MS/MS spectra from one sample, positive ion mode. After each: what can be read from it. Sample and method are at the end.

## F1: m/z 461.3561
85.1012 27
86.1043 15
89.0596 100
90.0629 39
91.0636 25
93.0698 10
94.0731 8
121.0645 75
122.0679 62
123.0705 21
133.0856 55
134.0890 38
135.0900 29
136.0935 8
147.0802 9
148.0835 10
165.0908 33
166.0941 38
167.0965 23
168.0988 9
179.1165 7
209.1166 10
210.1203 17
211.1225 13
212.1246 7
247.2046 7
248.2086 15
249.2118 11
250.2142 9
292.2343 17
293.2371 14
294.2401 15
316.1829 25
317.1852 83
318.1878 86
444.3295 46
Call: Losses from the precursor: NH3 to 444.3295. Low-mass fragments fit 133.0856 C6H13O3+, 121.0645 C8H9O+, 93.0698 C7H9+, 89.0596 C4H9O2+, 85.1012 C6H13+. No formula scored well. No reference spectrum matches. RT 339 s.

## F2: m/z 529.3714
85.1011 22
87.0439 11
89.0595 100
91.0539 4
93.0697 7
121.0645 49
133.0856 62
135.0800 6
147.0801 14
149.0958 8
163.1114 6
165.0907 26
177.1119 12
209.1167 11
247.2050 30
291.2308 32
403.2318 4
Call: Ion C29H53O8+, likely [M+H]+ of C29H52O8; structure open. RT 337 s.
Annotated peaks: m/z 291.2308 C19H31O2+ | m/z 247.2050 C17H27O+ | m/z 209.1167 C12H17O3+ | m/z 165.0907 C10H13O2+ | m/z 163.1114 C11H15O+ | m/z 149.0958 C10H13O+ | m/z 147.0801 C10H11O+ | m/z 135.0800 C9H11O+ | m/z 121.0645 C8H9O+ | m/z 93.0697 C7H9+ | m/z 91.0539 C7H7+ | m/z 87.0439 C4H7O2+ | m/z 85.1011 C6H13+
Chance of each structure for C29H52O8 [M+H]+: CCCCCCCCCc1ccc(OCCOCCOCCOCCOCCOCCOCCO)cc1, p=0.22 | CCCCCCC(C)(C)c1ccc(OCCOCCOCCOCCOCCOCCOCCO)cc1, p=0.15 | other, p=0.63

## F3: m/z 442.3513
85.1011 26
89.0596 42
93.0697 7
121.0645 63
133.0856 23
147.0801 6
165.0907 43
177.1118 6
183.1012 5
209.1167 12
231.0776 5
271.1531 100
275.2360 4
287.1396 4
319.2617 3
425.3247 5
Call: Ion C25H48NO5+, likely [M+NH4]+ of C25H44O5; structure open. RT 365 s.
Annotated peaks: m/z 425.3247 C25H45O5+ (loss of NH3) | m/z 271.1531 C14H23O5+ (loss of C11H25N) | m/z 209.1167 C12H17O3+ | m/z 183.1012 C10H15O3+ | m/z 165.0907 C10H13O2+ | m/z 147.0801 C10H11O+ | m/z 121.0645 C8H9O+ | m/z 93.0697 C7H9+ | m/z 85.1011 C6H13+

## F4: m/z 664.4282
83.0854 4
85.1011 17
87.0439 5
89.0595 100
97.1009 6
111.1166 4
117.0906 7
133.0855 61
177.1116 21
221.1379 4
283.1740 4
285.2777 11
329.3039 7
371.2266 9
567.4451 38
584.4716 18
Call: Tentatively CCCCCCCCCCCCCCOCCOCCOCCOCCOCCOCCOCCOCCOS(=O)(=O)O or a related isomer (C30H62O12S, [M+NH4]+). Likely class: Organic sulfuric acids and derivatives. RT 371 s.
Annotated peaks: m/z 567.4451 C30H63O9+ (loss of H3NO3S) | m/z 371.2266 C16H35O9+ | m/z 329.3039 C20H41O3+ | m/z 285.2777 C18H37O2+ | m/z 221.1379 C10H21O5+ | m/z 177.1116 C8H17O4+ | m/z 133.0855 C6H13O3+ | m/z 117.0906 C6H13O2+ | m/z 97.1009 C7H13+ | m/z 89.0595 C4H9O2+ | m/z 87.0439 C4H7O2+ | m/z 85.1011 C6H13+ | m/z 83.0854 C6H11+
Chance of each structure for C30H62O12S [M+NH4]+: CCCCCCCCCCCCCCOCCOCCOCCOCCOCCOCCOCCOCCOS(=O)(=O)O, p=0.70 | other, p=0.30

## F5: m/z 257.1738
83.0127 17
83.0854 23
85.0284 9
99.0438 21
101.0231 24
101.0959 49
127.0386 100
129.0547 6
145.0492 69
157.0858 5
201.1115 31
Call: Ion C14H25O4+, likely [M+H]+ of C14H24O4; structure open. RT 363 s.
Annotated peaks: m/z 201.1115 C10H17O4+ (loss of C4H8) | m/z 157.0858 C8H13O3+ (loss of C6H12O) | m/z 145.0492 C6H9O4+ (loss of C8H16) | m/z 129.0547 C6H9O3+ (loss of C8H16O) | m/z 127.0386 C6H7O3+ (loss of C8H18O) | m/z 101.0959 C6H13O+ (loss of C8H12O3) | m/z 101.0231 C4H5O3+ (loss of C10H20O) | m/z 99.0438 C5H7O2+ (loss of C9H18O2) | m/z 85.0284 C4H5O2+ (loss of C10H20O2) | m/z 83.0854 C6H11+ (loss of C8H14O4) | m/z 83.0127 C4H3O2+ (loss of C10H22O2)

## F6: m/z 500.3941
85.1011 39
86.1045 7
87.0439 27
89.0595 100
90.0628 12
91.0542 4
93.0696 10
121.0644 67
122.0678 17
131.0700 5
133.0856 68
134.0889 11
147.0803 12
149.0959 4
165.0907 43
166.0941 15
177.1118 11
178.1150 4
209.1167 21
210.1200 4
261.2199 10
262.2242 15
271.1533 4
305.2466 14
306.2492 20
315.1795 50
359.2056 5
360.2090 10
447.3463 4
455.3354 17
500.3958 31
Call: Ion C28H54NO6+, likely [M+NH4]+ of C28H50O6; structure open. RT 353 s.
Annotated peaks: m/z 500.3958 precursor | m/z 455.3354 C26H47O6+ (loss of C2H7N) | m/z 315.1795 C16H27O6+ (loss of C12H27N) | m/z 271.1533 C14H23O5+ | m/z 261.2199 C18H29O+ | m/z 209.1167 C12H17O3+ | m/z 165.0907 C10H13O2+ | m/z 149.0959 C10H13O+ | m/z 147.0803 C10H11O+ | m/z 131.0700 C6H11O3+ | m/z 121.0644 C8H9O+ | m/z 93.0696 C7H9+ | m/z 87.0439 C4H7O2+ | m/z 85.1011 C6H13+
Chance of each structure for C28H50O6 [M+NH4]+: CCCCCCCCCCCCc1ccc(OCCOCCOCCOCCOCCO)cc1, p=0.23 | CCCCCCCCCC(C)(C)c1ccc(OCCOCCOCCOCCOCCO)cc1 (in silico), p=0.04 | other, p=0.73

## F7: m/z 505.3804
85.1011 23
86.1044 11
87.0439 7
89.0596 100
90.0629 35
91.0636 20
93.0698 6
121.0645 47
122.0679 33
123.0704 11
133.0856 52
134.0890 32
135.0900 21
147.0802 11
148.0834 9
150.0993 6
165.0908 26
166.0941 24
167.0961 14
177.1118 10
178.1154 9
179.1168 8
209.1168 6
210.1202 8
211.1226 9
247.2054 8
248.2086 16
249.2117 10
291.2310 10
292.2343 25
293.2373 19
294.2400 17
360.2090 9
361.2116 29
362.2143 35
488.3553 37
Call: Losses from the precursor: NH3 to 488.3553. Low-mass fragments fit 133.0856 C6H13O3+, 121.0645 C8H9O+, 93.0698 C7H9+, 89.0596 C4H9O2+, 87.0439 C4H7O2+, 85.1011 C6H13+. No formula scored well. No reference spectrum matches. RT 338 s.

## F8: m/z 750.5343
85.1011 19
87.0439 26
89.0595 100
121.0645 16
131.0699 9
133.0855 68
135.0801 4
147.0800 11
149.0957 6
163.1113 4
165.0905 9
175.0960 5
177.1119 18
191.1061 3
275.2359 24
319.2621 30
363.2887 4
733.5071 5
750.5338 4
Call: Candidate ion formulas, none certain: C39H76NO12+ 0.77. If C39H76NO12+: peaks explained: 733.5071 C39H73O12+, 363.2887 C23H39O3+, 319.2621 C21H35O2+, 275.2359 C19H31O+, 177.1119 C8H17O4+, 175.0960 C8H15O4+, 165.0905 C10H13O2+, 163.1113 C11H15O+, 149.0957 C10H13O+, 147.0800 C10H11O+, 135.0801 C9H11O+, 133.0855 C6H13O3+, 131.0699 C6H11O3+, 121.0645 C8H9O+, 89.0595 C4H9O2+, 87.0439 C4H7O2+, 85.1011 C6H13+. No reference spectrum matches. RT 359 s.

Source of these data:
Species: Homo sapiens
Acquired on: Q Exactive
Clinical group: no disease reported
Extract: methanol-water (1:1)
Method: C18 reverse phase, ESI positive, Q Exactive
Material: tooth powder
Title: phase2 1000 teeth
Tags: Teeth, Stains
MassIVE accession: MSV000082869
